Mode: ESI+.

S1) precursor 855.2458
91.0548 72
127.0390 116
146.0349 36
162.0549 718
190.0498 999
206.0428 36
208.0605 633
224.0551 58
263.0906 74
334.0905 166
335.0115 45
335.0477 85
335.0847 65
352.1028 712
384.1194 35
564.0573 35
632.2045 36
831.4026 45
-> Fragments with one fitting formula: 127.0390 C6H7O3+, 91.0548 C7H7+. RT 5.4 min.

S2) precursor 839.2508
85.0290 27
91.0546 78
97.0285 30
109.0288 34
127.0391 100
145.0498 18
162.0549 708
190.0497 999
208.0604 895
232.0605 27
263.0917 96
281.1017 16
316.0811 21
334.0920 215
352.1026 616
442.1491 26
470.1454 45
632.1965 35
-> Best ion formula, uncertain: C40H43N2O18+. RT 5.5 min.
Assigned peaks: 470.1454 C24H24NO9+ | 352.1026 C16H18NO8+ | 334.0920 C16H16NO7+ | 263.0917 C14H15O5+ | 208.0604 C10H10NO4+ | 190.0497 C10H8NO3+ | 162.0549 C9H8NO2+ | 127.0391 C6H7O3+ | 91.0546 C7H7+

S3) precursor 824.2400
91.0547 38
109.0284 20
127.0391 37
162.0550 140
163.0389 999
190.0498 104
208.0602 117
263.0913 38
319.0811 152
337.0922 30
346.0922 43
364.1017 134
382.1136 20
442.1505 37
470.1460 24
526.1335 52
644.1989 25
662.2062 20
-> Likely formula C40H41NO18 ([M+H]+, ion C40H42NO18+). RT 5.5 min.
Assigned peaks: 526.1335 C26H24NO11+ | 364.1017 C17H18NO8+ | 346.0922 C17H16NO7+ | 319.0811 C16H15O7+ | 208.0602 C10H10NO4+ | 190.0498 C10H8NO3+ | 163.0389 C9H7O3+ | 162.0550 C9H8NO2+

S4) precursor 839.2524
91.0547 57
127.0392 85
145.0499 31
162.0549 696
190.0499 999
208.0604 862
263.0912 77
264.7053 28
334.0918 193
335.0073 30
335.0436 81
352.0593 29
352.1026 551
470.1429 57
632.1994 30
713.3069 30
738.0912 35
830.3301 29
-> Best ion formula, uncertain: C40H43N2O18+. RT 5.5 min.
Assigned peaks: 352.1026 C16H18NO8+ | 334.0918 C16H16NO7+ | 263.0912 C14H15O5+ | 208.0604 C10H10NO4+ | 190.0499 C10H8NO3+ | 162.0549 C9H8NO2+ | 127.0392 C6H7O3+ | 91.0547 C7H7+

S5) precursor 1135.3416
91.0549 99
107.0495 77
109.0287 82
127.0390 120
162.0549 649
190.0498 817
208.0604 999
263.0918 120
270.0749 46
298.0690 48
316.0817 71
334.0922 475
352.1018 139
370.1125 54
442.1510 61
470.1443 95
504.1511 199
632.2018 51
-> Best ion formula, uncertain: C70H53O15+. The selected precursor is its M+2 isotope peak. RT 5.3 min.

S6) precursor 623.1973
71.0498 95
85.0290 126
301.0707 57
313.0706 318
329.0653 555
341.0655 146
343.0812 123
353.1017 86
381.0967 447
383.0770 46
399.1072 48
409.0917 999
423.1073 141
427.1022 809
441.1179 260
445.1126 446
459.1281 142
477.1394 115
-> Likely formula C29H34O15 ([M+H]+, ion C29H35O15+). RT 5.4 min.
Assigned peaks: 477.1394 C23H25O11+ | 459.1281 C23H23O10+ | 445.1126 C22H21O10+ | 441.1179 C23H21O9+ | 427.1022 C22H19O9+ | 399.1072 C21H19O8+ | 383.0770 C20H15O8+ | 381.0967 C21H17O7+ | 353.1017 C20H17O6+ | 343.0812 C18H15O7+ | 341.0655 C18H13O7+ | 329.0653 C17H13O7+ | 313.0706 C17H13O6+ | 301.0707 C16H13O6+ | 85.0290 C4H5O2+ | 71.0498 C4H7O+

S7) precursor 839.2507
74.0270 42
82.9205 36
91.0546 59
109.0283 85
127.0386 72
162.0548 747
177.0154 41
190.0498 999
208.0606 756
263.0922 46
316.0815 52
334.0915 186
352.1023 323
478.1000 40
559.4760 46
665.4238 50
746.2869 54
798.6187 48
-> Best ion formula, uncertain: C40H43N2O18+. RT 5.4 min.
Assigned peaks: 352.1023 C16H18NO8+ | 334.0915 C16H16NO7+ | 316.0815 C16H14NO6+ | 263.0922 C14H15O5+ | 208.0606 C10H10NO4+ | 190.0498 C10H8NO3+ | 177.0154 C4H5N2O6+ | 162.0548 C9H8NO2+ | 127.0386 C6H7O3+ | 109.0283 C6H5O2+ | 91.0546 C7H7+

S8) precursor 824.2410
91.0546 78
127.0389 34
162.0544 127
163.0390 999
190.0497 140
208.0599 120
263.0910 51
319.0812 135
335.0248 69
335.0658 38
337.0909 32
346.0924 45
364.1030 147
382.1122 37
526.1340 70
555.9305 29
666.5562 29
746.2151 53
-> Likely formula C40H41NO18 ([M+H]+, ion C40H42NO18+). RT 5.5 min.
Assigned peaks: 526.1340 C26H24NO11+ | 364.1030 C17H18NO8+ | 346.0924 C17H16NO7+ | 335.0248 C11H11O12+ | 319.0812 C16H15O7+ | 263.0910 C14H15O5+ | 208.0599 C10H10NO4+ | 190.0497 C10H8NO3+ | 163.0390 C9H7O3+ | 162.0544 C9H8NO2+ | 91.0546 C7H7+

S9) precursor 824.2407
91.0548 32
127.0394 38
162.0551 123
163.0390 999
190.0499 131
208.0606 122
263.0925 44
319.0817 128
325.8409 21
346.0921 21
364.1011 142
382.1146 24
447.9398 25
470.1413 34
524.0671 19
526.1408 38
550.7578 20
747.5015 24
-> Likely formula C40H41NO18 ([M+H]+, ion C40H42NO18+). RT 5.5 min.
Assigned peaks: 364.1011 C14H20O11+• | 319.0817 C16H15O7+ | 263.0925 C14H15O5+ | 208.0606 C10H10NO4+ | 190.0499 C10H8NO3+ | 163.0390 C9H7O3+ | 162.0551 C9H8NO2+

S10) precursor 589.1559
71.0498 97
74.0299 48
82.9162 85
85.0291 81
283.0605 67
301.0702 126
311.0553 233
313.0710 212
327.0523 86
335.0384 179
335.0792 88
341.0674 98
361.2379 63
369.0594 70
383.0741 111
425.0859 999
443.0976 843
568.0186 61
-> Likely formula C28H28O14 ([M+H]+, ion C28H29O14+). Class: Flavonoids. RT 5.5 min.
Assigned peaks: 443.0976 C22H19O10+ | 425.0859 C22H17O9+ | 369.0594 C19H13O8+ | 341.0674 C18H13O7+ | 335.0384 C15H11O9+ | 313.0710 C17H13O6+ | 311.0553 C17H11O6+ | 301.0702 C16H13O6+ | 283.0605 C16H11O5+ | 85.0291 C4H5O2+ | 71.0498 C4H7O+

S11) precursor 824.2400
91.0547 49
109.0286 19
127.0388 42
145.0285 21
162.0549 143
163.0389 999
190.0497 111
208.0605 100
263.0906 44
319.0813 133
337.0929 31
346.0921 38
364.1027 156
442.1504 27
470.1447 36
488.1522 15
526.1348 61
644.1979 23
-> Likely formula C40H41NO18 ([M+H]+, ion C40H42NO18+). RT 5.4 min.
Assigned peaks: 526.1348 C26H24NO11+ | 364.1027 C17H18NO8+ | 319.0813 C16H15O7+ | 263.0906 C14H15O5+ | 208.0605 C10H10NO4+ | 190.0497 C10H8NO3+ | 163.0389 C9H7O3+ | 162.0549 C9H8NO2+ | 127.0388 C6H7O3+ | 91.0547 C7H7+

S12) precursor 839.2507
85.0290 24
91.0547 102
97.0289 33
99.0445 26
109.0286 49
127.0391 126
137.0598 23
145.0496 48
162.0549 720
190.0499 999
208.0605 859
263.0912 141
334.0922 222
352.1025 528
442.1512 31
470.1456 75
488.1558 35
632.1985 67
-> Best ion formula, uncertain: C40H43N2O18+. RT 5.3 min.
Assigned peaks: 632.1985 C30H34NO14+ | 470.1456 C24H24NO9+ | 352.1025 C16H18NO8+ | 334.0922 C16H16NO7+ | 263.0912 C14H15O5+ | 208.0605 C10H10NO4+ | 190.0499 C10H8NO3+ | 162.0549 C9H8NO2+ | 145.0496 C6H9O4+ | 127.0391 C6H7O3+ | 109.0286 C6H5O2+ | 91.0547 C7H7+

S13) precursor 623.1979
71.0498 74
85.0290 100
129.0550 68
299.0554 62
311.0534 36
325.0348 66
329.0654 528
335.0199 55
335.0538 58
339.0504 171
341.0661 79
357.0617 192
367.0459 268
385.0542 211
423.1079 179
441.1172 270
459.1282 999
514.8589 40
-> Best ion formula, uncertain: C29H35O15+. RT 5.3 min.
Assigned peaks: 459.1282 C23H23O10+ | 441.1172 C23H21O9+ | 385.0542 C19H13O9+ | 357.0617 C18H13O8+ | 341.0661 C18H13O7+ | 339.0504 C18H11O7+ | 335.0538 C19H11O6+ | 329.0654 C17H13O7+ | 325.0348 C17H9O7+ | 299.0554 C16H11O6+ | 129.0550 C6H9O3+ | 85.0290 C4H5O2+ | 71.0498 C4H7O+

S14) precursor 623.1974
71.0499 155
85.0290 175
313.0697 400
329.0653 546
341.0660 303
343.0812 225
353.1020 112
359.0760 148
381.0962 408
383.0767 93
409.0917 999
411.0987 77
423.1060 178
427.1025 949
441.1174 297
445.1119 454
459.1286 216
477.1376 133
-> Likely formula C29H34O15 ([M+H]+, ion C29H35O15+). Class: Flavonoids. RT 5.4 min.
Assigned peaks: 477.1376 C23H25O11+ | 459.1286 C23H23O10+ | 445.1119 C22H21O10+ | 441.1174 C23H21O9+ | 427.1025 C22H19O9+ | 383.0767 C20H15O8+ | 381.0962 C21H17O7+ | 359.0760 C18H15O8+ | 353.1020 C20H17O6+ | 343.0812 C18H15O7+ | 341.0660 C18H13O7+ | 329.0653 C17H13O7+ | 313.0697 C17H13O6+ | 85.0290 C4H5O2+ | 71.0499 C4H7O+

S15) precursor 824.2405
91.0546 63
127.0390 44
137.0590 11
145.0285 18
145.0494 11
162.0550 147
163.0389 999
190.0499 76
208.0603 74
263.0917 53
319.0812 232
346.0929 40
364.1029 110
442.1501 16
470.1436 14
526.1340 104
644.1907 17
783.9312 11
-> Likely formula C40H41NO18 ([M+H]+, ion C40H42NO18+). RT 5.5 min.
Assigned peaks: 526.1340 C26H24NO11+ | 364.1029 C17H18NO8+ | 346.0929 C17H16NO7+ | 319.0812 C16H15O7+ | 263.0917 C14H15O5+ | 208.0603 C10H10NO4+ | 190.0499 C10H8NO3+ | 163.0389 C9H7O3+ | 162.0550 C9H8NO2+ | 127.0390 C6H7O3+ | 91.0546 C7H7+

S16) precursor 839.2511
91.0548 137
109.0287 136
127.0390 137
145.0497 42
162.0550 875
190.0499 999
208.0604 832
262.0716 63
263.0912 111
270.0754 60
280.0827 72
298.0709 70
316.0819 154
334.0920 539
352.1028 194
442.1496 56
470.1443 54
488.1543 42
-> Best ion formula, uncertain: C40H43N2O18+. RT 5.4 min.
Assigned peaks: 488.1543 C24H26NO10+ | 470.1443 C24H24NO9+ | 442.1496 C23H24NO8+ | 352.1028 C16H18NO8+ | 334.0920 C16H16NO7+ | 316.0819 C16H14NO6+ | 298.0709 C16H12NO5+ | 280.0827 C13H14NO6+ | 270.0754 C15H12NO4+ | 263.0912 C14H15O5+ | 262.0716 C13H12NO5+ | 208.0604 C10H10NO4+ | 190.0499 C10H8NO3+ | 162.0550 C9H8NO2+ | 145.0497 C6H9O4+ | 127.0390 C6H7O3+ | 109.0287 C6H5O2+ | 91.0548 C7H7+

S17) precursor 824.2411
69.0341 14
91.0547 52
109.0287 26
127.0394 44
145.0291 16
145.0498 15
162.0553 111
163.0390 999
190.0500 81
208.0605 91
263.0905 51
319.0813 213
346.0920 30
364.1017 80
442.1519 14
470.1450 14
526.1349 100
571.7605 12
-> Likely formula C40H41NO18 ([M+H]+, ion C40H42NO18+). RT 5.5 min.
Assigned peaks: 526.1349 C26H24NO11+ | 364.1017 C17H18NO8+ | 319.0813 C16H15O7+ | 263.0905 C14H15O5+ | 208.0605 C10H10NO4+ | 190.0500 C10H8NO3+ | 163.0390 C9H7O3+ | 162.0553 C9H8NO2+ | 127.0394 C6H7O3+ | 91.0547 C7H7+

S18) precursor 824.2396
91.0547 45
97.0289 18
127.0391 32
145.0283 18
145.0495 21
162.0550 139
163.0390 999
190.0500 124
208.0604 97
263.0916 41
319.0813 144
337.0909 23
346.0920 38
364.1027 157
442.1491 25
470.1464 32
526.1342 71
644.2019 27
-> Likely formula C40H41NO18 ([M+H]+, ion C40H42NO18+). RT 5.4 min.
Assigned peaks: 526.1342 C26H24NO11+ | 364.1027 C17H18NO8+ | 319.0813 C16H15O7+ | 263.0916 C14H15O5+ | 208.0604 C10H10NO4+ | 190.0500 C10H8NO3+ | 163.0390 C9H7O3+ | 162.0550 C9H8NO2+ | 91.0547 C7H7+

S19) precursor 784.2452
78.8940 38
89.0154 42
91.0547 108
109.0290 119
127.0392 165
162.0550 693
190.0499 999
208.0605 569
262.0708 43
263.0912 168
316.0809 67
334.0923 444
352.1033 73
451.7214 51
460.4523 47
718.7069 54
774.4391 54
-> Best ion formula, uncertain: C38H42NO17+. This ion alone may not settle the call. RT 5.4 min.
Assigned peaks: 352.1033 C16H18NO8+ | 334.0923 C16H16NO7+ | 316.0809 C16H14NO6+ | 263.0912 C14H15O5+ | 262.0708 C13H12NO5+ | 208.0605 C10H10NO4+ | 190.0499 C10H8NO3+ | 162.0550 C9H8NO2+ | 127.0392 C6H7O3+ | 109.0290 C6H5O2+ | 91.0547 C7H7+

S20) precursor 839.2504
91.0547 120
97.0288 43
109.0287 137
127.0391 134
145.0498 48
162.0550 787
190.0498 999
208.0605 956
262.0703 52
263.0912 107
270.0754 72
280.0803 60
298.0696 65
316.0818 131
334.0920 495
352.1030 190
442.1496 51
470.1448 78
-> Best ion formula, uncertain: C40H43N2O18+. RT 5.4 min.
Assigned peaks: 470.1448 C24H24NO9+ | 442.1496 C23H24NO8+ | 352.1030 C16H18NO8+ | 334.0920 C16H16NO7+ | 316.0818 C16H14NO6+ | 270.0754 C15H12NO4+ | 263.0912 C14H15O5+ | 262.0703 C13H12NO5+ | 208.0605 C10H10NO4+ | 190.0498 C10H8NO3+ | 162.0550 C9H8NO2+ | 145.0498 C6H9O4+ | 127.0391 C6H7O3+ | 109.0287 C6H5O2+ | 97.0288 C5H5O2+ | 91.0547 C7H7+

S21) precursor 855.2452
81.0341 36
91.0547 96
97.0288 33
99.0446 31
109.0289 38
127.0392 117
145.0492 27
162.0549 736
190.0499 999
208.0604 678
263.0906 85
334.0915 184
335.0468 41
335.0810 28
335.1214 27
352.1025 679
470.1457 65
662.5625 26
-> Fragments with one fitting formula: 127.0392 C6H7O3+, 91.0547 C7H7+. RT 5.4 min.

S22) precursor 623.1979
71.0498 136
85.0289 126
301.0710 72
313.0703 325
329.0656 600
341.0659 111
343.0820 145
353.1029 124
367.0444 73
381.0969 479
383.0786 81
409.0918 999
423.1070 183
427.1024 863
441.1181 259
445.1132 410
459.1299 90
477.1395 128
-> Likely formula C29H34O15 ([M+H]+, ion C29H35O15+). Class: Flavonoids. RT 5.4 min.
Assigned peaks: 477.1395 C23H25O11+ | 459.1299 C23H23O10+ | 445.1132 C22H21O10+ | 441.1181 C23H21O9+ | 427.1024 C22H19O9+ | 381.0969 C21H17O7+ | 353.1029 C20H17O6+ | 343.0820 C18H15O7+ | 341.0659 C18H13O7+ | 329.0656 C17H13O7+ | 313.0703 C17H13O6+ | 301.0710 C16H13O6+ | 85.0289 C4H5O2+ | 71.0498 C4H7O+

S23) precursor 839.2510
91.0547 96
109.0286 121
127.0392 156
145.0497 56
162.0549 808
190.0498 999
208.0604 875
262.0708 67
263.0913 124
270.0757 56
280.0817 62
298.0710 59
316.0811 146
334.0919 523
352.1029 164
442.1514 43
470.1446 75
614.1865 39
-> Best ion formula, uncertain: C40H43N2O18+. RT 5.4 min.
Assigned peaks: 470.1446 C24H24NO9+ | 442.1514 C23H24NO8+ | 352.1029 C16H18NO8+ | 334.0919 C16H16NO7+ | 316.0811 C16H14NO6+ | 298.0710 C16H12NO5+ | 280.0817 C13H14NO6+ | 270.0757 C15H12NO4+ | 263.0913 C14H15O5+ | 262.0708 C13H12NO5+ | 208.0604 C10H10NO4+ | 190.0498 C10H8NO3+ | 162.0549 C9H8NO2+ | 145.0497 C6H9O4+ | 127.0392 C6H7O3+ | 109.0286 C6H5O2+ | 91.0547 C7H7+

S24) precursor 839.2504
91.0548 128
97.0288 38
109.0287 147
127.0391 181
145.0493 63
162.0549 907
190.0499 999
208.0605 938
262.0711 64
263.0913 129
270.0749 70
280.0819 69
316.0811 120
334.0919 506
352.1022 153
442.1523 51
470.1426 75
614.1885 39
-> Best ion formula, uncertain: C40H43N2O18+. RT 5.4 min.
Assigned peaks: 352.1022 C16H18NO8+ | 334.0919 C16H16NO7+ | 316.0811 C16H14NO6+ | 280.0819 C13H14NO6+ | 263.0913 C14H15O5+ | 262.0711 C13H12NO5+ | 208.0605 C10H10NO4+ | 190.0499 C10H8NO3+ | 162.0549 C9H8NO2+ | 145.0493 C6H9O4+ | 127.0391 C6H7O3+ | 109.0287 C6H5O2+ | 91.0548 C7H7+

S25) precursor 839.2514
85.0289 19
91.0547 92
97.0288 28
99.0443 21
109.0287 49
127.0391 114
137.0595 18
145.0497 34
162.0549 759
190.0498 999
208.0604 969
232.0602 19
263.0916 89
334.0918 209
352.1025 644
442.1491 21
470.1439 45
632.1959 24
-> Best ion formula, uncertain: C40H43N2O18+. RT 5.5 min.
Assigned peaks: 470.1439 C24H24NO9+ | 352.1025 C16H18NO8+ | 334.0918 C16H16NO7+ | 263.0916 C14H15O5+ | 208.0604 C10H10NO4+ | 190.0498 C10H8NO3+ | 162.0549 C9H8NO2+ | 127.0391 C6H7O3+ | 109.0287 C6H5O2+ | 91.0547 C7H7+

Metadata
Species: Schizachyrium scoparium
Instrument: Orbitrap Fusion
Setting: botanical garden, adult live plants
Material: flower
Project: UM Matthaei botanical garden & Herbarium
